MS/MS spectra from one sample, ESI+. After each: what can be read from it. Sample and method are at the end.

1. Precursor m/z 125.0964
55.055 = 18 <C4H7+ (loss of C4H6O)>; 69.034 = 10 <C4H5O+ (loss of C4H8)>; 79.054 = 28 <C6H7+ (loss of C2H6O)>
80.050 = 10; 81.070 = 33 <C6H9+ (loss of C2H4O)>; 83.049 = 59 <C5H7O+ (loss of C3H6)>
83.086 = 10 <C6H11+ (loss of C2H2O)>; 84.044 = 10; 84.960 = 100
91.054 = 9 <C7H7+ (loss of CH6O)>; 97.065 = 8 <C6H9O+ (loss of C2H4)>; 102.970 = 13
105.070 = 8; 107.086 = 94 <C8H11+ (loss of H2O)>; 108.044 = 39
109.029 = 9; 109.065 = 17 <C7H9O+ (loss of CH4)>; 125.096 = 56 <C8H13O+ precursor>
Assignment: C8H13O+; most likely C8H12O as [M+H]+. No structure assigned. tR 144 s.

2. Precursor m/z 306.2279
70.065 = 68; 84.081 = 52; 95.049 = 20 <C6H7O+>
96.044 = 62; 99.044 = 22 <C5H7O2+>; 101.060 = 37 <C5H9O2+>
114.055 = 41; 116.071 = 100; 137.060 = 24 <C8H9O2+>
139.039 = 54 <C7H7O3+>; 143.107 = 22 <C8H15O2+>; 149.096 = 37 <C10H13O+>
153.091 = 34 <C9H13O2+>; 178.159 = 42 <C12H20N+>; 207.138 = 93 <C13H19O2+ (loss of C2H13NO3)>
225.149 = 55 <C13H21O3+ (loss of C2H11NO2)>; 243.159 = 39 <C13H23O4+ (loss of C2H9NO)>; 247.060 = 25
Assignment: Best ion formula, uncertain: C15H32NO5+. This scan alone may not settle the call. tR 144 s.

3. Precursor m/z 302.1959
70.065 = 50 <C4H8N+>; 72.081 = 44 <C4H10N+>; 84.081 = 57 <C5H10N+>
86.097 = 63 <C5H12N+>; 95.086 = 31 <C7H11+>; 99.044 = 56 <C5H7O2+>
101.060 = 30 <C5H9O2+>; 116.071 = 64 <C5H10NO2+>; 119.086 = 37 <C9H11+>
124.076 = 32 <C7H10NO+>; 125.060 = 46 <C7H9O2+>; 144.102 = 94 <C7H14NO2+>
144.139 = 38 <C8H18NO+>; 159.117 = 40 <C12H15+>; 180.102 = 100
249.112 = 32; 249.148 = 31 <C15H21O3+ (loss of 2 H2O + NH3)>; 267.123 = 55
Assignment: Best ion formula, uncertain: C15H28NO5+. tR 145 s.

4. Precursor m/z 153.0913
72.937 = 35; 79.054 = 32 <C6H7+ (loss of C3H6O2)>; 81.070 = 19 <C6H9+ (loss of C3H4O2)>
93.070 = 58 <C7H9+ (loss of C2H4O2)>; 95.049 = 75 <C6H7O+ (loss of C3H6O)>; 95.086 = 13 <C7H11+ (loss of C2H2O2)>
107.086 = 37 <C8H11+ (loss of CH2O2)>; 109.065 = 17 <C7H9O+ (loss of C2H4O)>; 109.101 = 15 <C8H13+ (loss of CO2)>
111.044 = 14 <C6H7O2+ (loss of C3H6)>; 111.081 = 35 <C7H11O+ (loss of C2H2O)>; 113.964 = 100
124.084 = 15; 125.096 = 26 <C8H13O+ (loss of CO)>; 126.092 = 25
131.975 = 16; 135.081 = 35 <C9H11O+ (loss of H2O)>; 153.091 = 34 <C9H13O2+ precursor>
Assignment: Ion formula C9H13O2+; adduct and structure open. tR 145 s.

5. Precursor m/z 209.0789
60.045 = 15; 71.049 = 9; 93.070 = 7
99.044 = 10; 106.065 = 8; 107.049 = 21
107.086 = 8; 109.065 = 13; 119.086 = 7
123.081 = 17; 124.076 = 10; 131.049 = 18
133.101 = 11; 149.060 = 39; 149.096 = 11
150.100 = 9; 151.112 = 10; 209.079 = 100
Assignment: Small ions: 123.081 C8H11O+, 109.065 C7H9O+, 107.086 C8H11+, 106.065 C7H8N+, 99.044 C5H7O2+, 93.070 C7H9+, 71.049 C4H7O+, 60.045 C2H6NO+. tR 146 s.

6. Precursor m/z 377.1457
57.034 = 9 <C3H5O+>; 69.034 = 13 <C4H5O+>; 70.065 = 15 <C4H8N+>
71.049 = 7 <C4H7O+>; 72.081 = 12 <C4H10N+>; 81.034 = 12 <C5H5O+>
84.081 = 19 <C5H10N+>; 86.097 = 17 <C5H12N+>; 99.044 = 14 <C5H7O2+>
104.053 = 6; 116.071 = 22 <C5H10NO2+>; 120.081 = 12 <C8H10N+>
172.087 = 6 <C10H10N3+>; 233.165 = 8 <C14H21N2O+>; 243.088 = 100 <C12H11N4O2+ from *n1c2nc(=O)[nH]c(=O)c-2nc2cc(C)c(C)cc21>
244.091 = 13; 323.197 = 5; 377.146 = 72 <C17H21N4O6+ precursor>
Assignment: Likely Riboflavin, Cc1cc2nc3c(=O)[nH]c(=O)nc-3n(CC(O)C(O)C(O)CO)c2cc1C (C17H20N4O6, [M+H]+). tR 147 s.
Candidates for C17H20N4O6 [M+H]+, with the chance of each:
  Riboflavin, Cc1cc2nc3c(=O)[nH]c(=O)nc-3n(CC(O)C(O)C(O)CO)c2cc1C, p=71%
  Cc1cc2nc3[nH]c(=O)n(CC(O)C(O)C(O)CO)c(=O)c3nc2cc1C, p=10%
  Cc1cc2nc(-c3nnco3)c(=O)n(CC(O)C(O)C(O)CO)c2cc1C, p=7%
  Cc1cccc2c1nc1c(=O)n(C)c(=O)nc-1n2CC(O)C(O)C(O)CO, p=4%
  not listed, p=8%

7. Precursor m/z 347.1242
70.065 = 22 <C4H8N+>; 72.081 = 19 <C4H10N+>; 84.081 = 38 <C5H10N+>
86.097 = 37 <C5H12N+>; 95.049 = 30 <C6H7O+>; 110.072 = 18
114.066 = 35; 116.071 = 18 <C5H10NO2+>; 151.075 = 34 <C9H11O2+>
166.050 = 18 <C8H8NO3+>; 187.144 = 34; 208.061 = 21 <C10H10NO4+>
226.086 = 19 <C14H12NO2+>; 241.097 = 18 <C14H13N2O2+>; 284.092 = 41 <C16H14NO4+ (loss of CH5NO2)>
287.102 = 21 <C15H15N2O4+ (loss of C2H4O2)>; 301.118 = 24 <C16H17N2O4+ (loss of CH2O2)>; 347.124 = 100 <C17H19N2O6+ precursor>
Assignment: Best ion formula, uncertain: C17H19N2O6+. This scan alone may not settle the call. tR 148 s.

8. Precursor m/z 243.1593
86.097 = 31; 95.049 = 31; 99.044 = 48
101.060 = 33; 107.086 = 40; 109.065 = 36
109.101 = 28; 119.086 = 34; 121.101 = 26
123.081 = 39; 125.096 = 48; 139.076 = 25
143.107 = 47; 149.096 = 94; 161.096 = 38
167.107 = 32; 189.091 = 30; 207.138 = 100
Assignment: Mass differences fit 2 H2O to 207.138. Small ions: 143.107 C8H15O2+, 139.076 C8H11O2+, 125.096 C8H13O+, 123.081 C8H11O+, 121.101 C9H13+, 109.101 C8H13+, 109.065 C7H9O+, 107.086 C8H11+, 101.060 C5H9O2+, 99.044 C5H7O2+, 95.049 C6H7O+, 86.097 C5H12N+. Possible markers: 86.097 (leucine or isoleucine immonium). tR 148 s.

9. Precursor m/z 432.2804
87.044 = 5 <C4H7O2+>; 89.060 = 100 <C4H9O2+ from *CCOCCO>; 90.063 = 4
133.086 = 59 <C6H13O3+ from *CCOCCOCCO>; 134.089 = 4; 177.112 = 13 <C8H17O4+ from *CCOCCOCCOCCO>
415.254 = 8 <C18H39O10+ (loss of NH3)>
Assignment: Likely Nonaethylene glycol, OCCOCCOCCOCCOCCOCCOCCOCCOCCO (C18H38O10, [M+NH4]+). Class: Organooxygen compounds. tR 149 s.
Candidates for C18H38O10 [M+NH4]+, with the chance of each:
  Nonaethylene glycol, OCCOCCOCCOCCOCCOCCOCCOCCOCCO, p=88%
  not listed, p=12%

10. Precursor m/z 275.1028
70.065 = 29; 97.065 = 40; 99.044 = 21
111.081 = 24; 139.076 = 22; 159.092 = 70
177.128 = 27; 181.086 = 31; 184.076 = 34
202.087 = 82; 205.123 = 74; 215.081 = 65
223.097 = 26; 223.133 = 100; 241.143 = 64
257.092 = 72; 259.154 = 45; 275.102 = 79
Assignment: Mass differences fit H2O to 257.092, C2H4O2 to 215.081. Small ions: 159.092 C10H11N2+, 139.076 C8H11O2+, 111.081 C7H11O+, 99.044 C5H7O2+, 97.065 C6H9O+, 70.065 C4H8N+. Possible markers: 159.092 (tryptophan immonium), 70.065 (proline immonium). tR 149 s.

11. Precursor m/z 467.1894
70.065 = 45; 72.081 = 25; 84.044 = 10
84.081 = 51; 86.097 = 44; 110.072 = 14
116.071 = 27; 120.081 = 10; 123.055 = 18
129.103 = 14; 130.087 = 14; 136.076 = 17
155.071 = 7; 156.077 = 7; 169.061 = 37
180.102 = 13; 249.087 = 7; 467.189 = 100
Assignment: Small ions: 169.061 C7H9N2O3+, 156.077 C6H10N3O2+, 155.071 C8H11O3+, 136.076 C8H10NO+, 130.087 C6H12NO2+, 129.103 C6H13N2O+, 123.055 C6H7N2O+, 120.081 C8H10N+, 116.071 C5H10NO2+, 110.072 C5H8N3+, 86.097 C5H12N+, 84.081 C5H10N+, 84.044 C4H6NO+, 72.081 C4H10N+, 70.065 C4H8N+. Possible markers: 136.076 (tyrosine immonium), 120.081 (phenylalanine immonium), 110.072 (histidine immonium). tR 150 s.

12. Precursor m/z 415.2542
70.065 = 29 <C4H8N+>; 72.081 = 19 <C4H10N+>; 84.044 = 7 <C4H6NO+>
84.081 = 30 <C5H10N+>; 86.097 = 60 <C5H12N+>; 87.044 = 8 <C4H7O2+>
89.060 = 100 <C4H9O2+>; 99.044 = 6 <C5H7O2+>; 103.039 = 9 <C4H7O3+>
110.071 = 8 <C5H8N3+>; 116.071 = 20 <C5H10NO2+>; 120.081 = 9 <C8H10N+>
129.103 = 12 <C6H13N2O+>; 130.087 = 9 <C6H12NO2+>; 133.086 = 62 <C6H13O3+>
177.112 = 8 <C8H17O4+>; 215.139 = 6 <C10H19N2O3+>; 271.063 = 11
Assignment: Best ion formula, uncertain: C19H35N4O6+. tR 150 s.

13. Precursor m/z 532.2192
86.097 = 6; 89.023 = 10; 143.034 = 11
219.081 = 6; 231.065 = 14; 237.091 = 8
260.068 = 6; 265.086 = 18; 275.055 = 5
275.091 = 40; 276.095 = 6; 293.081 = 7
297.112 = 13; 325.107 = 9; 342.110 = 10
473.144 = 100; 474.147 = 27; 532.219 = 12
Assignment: Tentative formulas, best first: C27H34NO10+ (89% of fragment height). Small ions: 143.034 C6H7O4+, 89.023 C3H5O3+, 86.097 C5H12N+. tR 150 s.

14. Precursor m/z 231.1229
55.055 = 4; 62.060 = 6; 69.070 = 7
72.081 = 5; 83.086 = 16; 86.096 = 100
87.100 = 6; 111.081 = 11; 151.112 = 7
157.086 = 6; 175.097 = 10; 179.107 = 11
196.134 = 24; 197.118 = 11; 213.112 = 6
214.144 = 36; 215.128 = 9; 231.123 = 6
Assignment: Small ions: 157.086 C8H13O3+, 151.112 C10H15O+, 111.081 C7H11O+, 86.096 C5H12N+, 83.086 C6H11+, 69.070 C5H9+, 62.060 C2H8NO+. Possible markers: 86.096 (leucine or isoleucine immonium). tR 150 s.

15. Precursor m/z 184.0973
71.049 = 35 <C4H7O+>; 81.070 = 32 <C6H9+>; 93.070 = 14 <C7H9+ (loss of C2H5NO3)>
95.086 = 20 <C7H11+ (loss of C2H3NO3)>; 107.049 = 23 <C7H7O+ (loss of C2H7NO2)>; 107.086 = 18 <C8H11+ (loss of CH3NO3)>
121.101 = 100; 123.081 = 13 <C8H11O+ (loss of CH3NO2)>; 123.117 = 29
124.076 = 49 <C7H10NO+ (loss of C2H4O2)>; 125.024 = 17 <C6H5O3+ (loss of C3H9N)>; 125.060 = 28 <C7H9O2+ (loss of C2H5NO)>
138.092 = 29 <C8H12NO+ (loss of CH2O2)>; 139.112 = 41; 140.107 = 13 <C8H14NO+ (loss of CO2)>
166.087 = 15 <C9H12NO2+ (loss of H2O)>; 167.107 = 23; 184.097 = 31 <C9H14NO3+ precursor>
Assignment: Best ion formula, uncertain: C9H14NO3+. tR 151 s.

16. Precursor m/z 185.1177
71.049 = 29 <C4H7O+>; 79.054 = 19 <C6H7+>; 81.070 = 55 <C6H9+>
85.029 = 14 <C4H5O2+>; 95.086 = 45 <C7H11+ (loss of C3H6O3)>; 107.086 = 18 <C8H11+ (loss of C2H6O3)>
121.101 = 81 <C9H13+ (loss of CH2O2 + H2O)>; 123.081 = 100 <C8H11O+ (loss of C2H6O2)>; 123.117 = 24 <C9H15+ (loss of CH2O3)>
124.076 = 17; 125.024 = 15; 125.060 = 15 <C7H9O2+ (loss of C3H8O)>
139.112 = 37 <C9H15O+ (loss of CH2O2)>; 140.107 = 38; 141.091 = 18 <C8H13O2+ (loss of C2H4O)>
151.075 = 21 <C9H11O2+ (loss of CH6O)>; 167.107 = 22 <C10H15O2+ (loss of H2O)>; 185.118 = 16 <C10H17O3+ precursor>
Assignment: C10H17O3+; most likely C10H16O3 as [M+H]+. No structure assigned. tR 151 s.

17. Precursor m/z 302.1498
70.065 = 42 <C4H8N+>; 84.081 = 16 <C5H10N+>; 85.029 = 14 <C4H5O2+>
86.097 = 36 <C5H12N+>; 99.044 = 11 <C5H7O2+>; 114.055 = 23 <C5H8NO2+>
116.071 = 45 <C5H10NO2+>; 124.076 = 19 <C7H10NO+>; 130.065 = 13 <C9H8N+>
132.081 = 24 <C9H10N+>; 143.118 = 23 <C7H15N2O+>; 144.081 = 16 <C10H10N+>
144.102 = 19 <C7H14NO2+>; 159.092 = 100 <C10H11N2+>; 170.060 = 28 <C11H8NO+>
180.102 = 53 <C10H14NO2+>; 267.123 = 12; 285.123 = 54 <C16H17N2O3+ (loss of NH3)>
Assignment: Likely trp-pro, NC(Cc1c[nH]c2ccccc12)C(=O)N1CCCC1C(=O)O or a close isomer (C16H19N3O3, [M+H]+). Class: Carboxylic acids and derivatives. tR 151 s.
Candidates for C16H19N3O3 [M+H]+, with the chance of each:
  trp-pro, NC(Cc1c[nH]c2ccccc12)C(=O)N1CCCC1C(=O)O, p=82%
  not listed, p=18%

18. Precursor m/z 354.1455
70.065 = 36 <C4H8N+>; 84.081 = 33 <C5H10N+>; 86.096 = 51 <C5H12N+>
98.096 = 100 <C6H12N+>; 107.049 = 15 <C7H7O+>; 110.071 = 18 <C5H8N3+>
116.071 = 28 <C5H10NO2+>; 120.081 = 38 <C8H10N+>; 124.076 = 23 <C7H10NO+>
130.065 = 24 <C9H8N+>; 150.054 = 37 <C8H8NO2+>; 152.071 = 46 <C8H10NO2+>
163.086 = 16 <C9H11N2O+>; 177.102 = 27 <C10H13N2O+>; 197.129 = 16
211.181 = 20; 225.087 = 28 <C10H13N2O4+>; 281.128 = 36 <C17H17N2O2+ (loss of C2H3NO2)>
Assignment: C19H20N3O4+; most likely C19H19N3O4 as [M+H]+. No structure assigned. This scan alone may not settle the call. tR 152 s.
Candidates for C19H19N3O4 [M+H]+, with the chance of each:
  Cc1ncc(CO)c(C2NC(C(=O)O)Cc3c2[nH]c2ccccc32)c1O, p=33%
  Cc1ncc(CO)c(C=NC(Cc2c[nH]c3ccccc23)C(=O)O)c1O, p=7%
  not listed, p=60%

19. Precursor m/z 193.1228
89.060 = 9; 91.054 = 13 <C7H7+>; 93.070 = 10 <C7H9+>
105.070 = 43 <C8H9+ (loss of C4H8O2)>; 107.086 = 35 <C8H11+ (loss of C4H6O2)>; 119.049 = 13 <C8H7O+ (loss of C4H10O)>
119.086 = 26 <C9H11+ (loss of C3H6O2)>; 131.086 = 15 <C10H11+ (loss of C2H6O2)>; 133.102 = 100 <C10H13+ (loss of C2H4O2)>
134.105 = 13; 135.081 = 12 <C9H11O+ (loss of C3H6O)>; 146.060 = 32
147.064 = 22; 147.117 = 95 <C11H15+ (loss of CH2O2)>; 148.120 = 12
157.101 = 18 <C12H13+ (loss of 2 H2O)>; 175.112 = 32 <C12H15O+ (loss of H2O)>; 193.123 = 29 <C12H17O2+ precursor>
Assignment: Likely Jasmonic acid, CCC=CCC1C(=O)CCC1CC(=O)O or a close isomer (C12H18O3, [M+H-H2O]+). tR 153 s.
Candidates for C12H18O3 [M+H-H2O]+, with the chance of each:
  Jasmonic acid, CCC=CCC1C(=O)CCC1CC(=O)O, p=37%
  not listed, p=63%

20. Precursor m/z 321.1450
70.065 = 10 <C4H8N+>; 84.081 = 12 <C5H10N+>; 86.097 = 7 <C5H12N+>
111.081 = 8 <C7H11O+>; 116.071 = 34 <C5H10NO2+>; 120.081 = 16 <C8H10N+>
122.060 = 36 <C7H8NO+>; 124.076 = 8 <C7H10NO+>; 128.071 = 12 <C6H10NO2+>
136.076 = 84 <C8H10NO+>; 137.079 = 9; 150.055 = 46 <C8H8NO2+>
164.071 = 100 <C9H10NO2+>; 165.074 = 12; 168.066 = 8 <C8H10NO3+>
177.102 = 8 <C10H13N2O+>; 182.082 = 78 <C9H12NO3+>; 183.085 = 8
Assignment: Best ion formula, uncertain: C16H21N2O5+. This spectrum alone may not be enough to confirm it. tR 153 s.

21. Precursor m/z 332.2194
60.045 = 4; 70.065 = 4 <C4H8N+>; 84.081 = 4 <C5H10N+>
86.097 = 37 <C5H12N+>; 87.055 = 8 <C3H7N2O+>; 95.049 = 3
99.044 = 4; 116.071 = 10 <C5H10NO2+>; 120.081 = 4 <C8H10N+>
128.107 = 4; 132.102 = 6 <C6H14NO2+>; 137.060 = 3
149.060 = 7 <C9H9O2+>; 173.129 = 100 <C8H17N2O2+>; 174.132 = 9
183.102 = 3; 191.118 = 3; 201.124 = 19 <C9H17N2O3+>
Assignment: [M+H]+ of C15H29N3O5; a weak lead is Ser-Ile-Leu, CCC(C)C(NC(=O)C(N)CO)C(=O)NC(CC(C)C)C(=O)O or something close to it. tR 154 s.
Candidates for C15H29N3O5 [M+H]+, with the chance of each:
  Ser-Ile-Ile, CCC(C)C(NC(=O)C(NC(=O)C(N)CO)C(C)CC)C(=O)O, p=16%
  Ser-Ile-Leu, CCC(C)C(NC(=O)C(N)CO)C(=O)NC(CC(C)C)C(=O)O, p=10%
  Ser-Leu-Leu, CC(C)CC(NC(=O)C(CC(C)C)NC(=O)C(N)CO)C(=O)O, p=4%
  Ser-Leu-Ile, CCC(C)C(NC(=O)C(CC(C)C)NC(=O)C(N)CO)C(=O)O, p=4%
  not listed, p=66%

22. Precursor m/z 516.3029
69.034 = 18 <C4H5O+>; 73.029 = 5 <C3H5O2+>; 83.049 = 13 <C5H7O+>
86.097 = 8; 87.044 = 47 <C4H7O2+>; 89.060 = 100 <C4H9O2+>
99.044 = 38 <C5H7O2+>; 111.044 = 25 <C6H7O2+>; 125.060 = 10 <C7H9O2+>
131.071 = 8 <C6H11O3+>; 133.086 = 53 <C6H13O3+>; 151.097 = 6 <C6H15O4+>
155.070 = 20 <C8H11O3+>; 173.081 = 7 <C8H13O4+>; 177.112 = 8 <C8H17O4+>
195.123 = 6 <C8H19O5+>; 305.159 = 5; 499.275 = 9 <C22H43O12+ (loss of NH3)>
Assignment: Best ion formula, uncertain: C22H46NO12+. tR 154 s.
Candidates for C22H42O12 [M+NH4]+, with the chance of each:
  OCCOCCOCCOCCOC1COC2C(OCCOCCOCCOCCO)COC12, p=28%
  O=C(CCCCC(=O)OCCOCCOCCOCCO)OCCOCCOCCOCCO, p=6%
  OCCOCCOCCOCCOCCOC1COC2C(OCCOCCOCCO)COC12 (in silico), p=3%
  not listed, p=63%

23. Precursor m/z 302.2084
70.065 = 5 <C4H8N+>; 75.056 = 7 <C2H7N2O+>; 84.081 = 4
86.097 = 70 <C5H12N+>; 87.100 = 3; 99.044 = 5 <C5H7O2+>
116.071 = 6 <C5H10NO2+>; 124.076 = 11 <C7H10NO+>; 125.060 = 6 <C7H9O2+>
132.102 = 15 <C6H14NO2+>; 137.060 = 4; 143.118 = 100 <C7H15N2O+>
144.121 = 8; 161.060 = 3; 165.055 = 6 <C9H9O3+>
171.113 = 20 <C8H15N2O2+>; 180.102 = 38; 267.123 = 12
Assignment: Best ion formula, uncertain: C14H28N3O4+. tR 154 s.

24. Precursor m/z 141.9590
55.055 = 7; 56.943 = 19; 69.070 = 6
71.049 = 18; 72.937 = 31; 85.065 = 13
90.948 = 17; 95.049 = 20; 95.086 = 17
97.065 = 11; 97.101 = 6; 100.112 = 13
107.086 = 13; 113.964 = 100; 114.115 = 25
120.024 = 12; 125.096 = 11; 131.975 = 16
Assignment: Likely iron adduct ion: FeC3H4NO2+. tR 155 s.

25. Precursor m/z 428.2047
60.081 = 4 <C3H10N+>; 70.065 = 4 <C4H8N+>; 72.081 = 3
84.081 = 4; 86.097 = 21 <C5H12N+>; 104.107 = 100 <C5H14NO+>
105.110 = 5; 116.071 = 10 <C5H10NO2+>; 125.000 = 5 <C2H6O4P+>
125.096 = 2; 184.074 = 98 <C5H15NO4P+>; 185.077 = 5
410.194 = 5 <C17H33NO8P+ (loss of H2O)>; 428.204 = 14 <C17H35NO9P+ precursor>
Assignment: Probably LPC 9:1;O2, C17H34NO9P, as [M+H]+. tR 155 s.

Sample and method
Organism: Homo sapiens
Acquired on: Q Exactive
Study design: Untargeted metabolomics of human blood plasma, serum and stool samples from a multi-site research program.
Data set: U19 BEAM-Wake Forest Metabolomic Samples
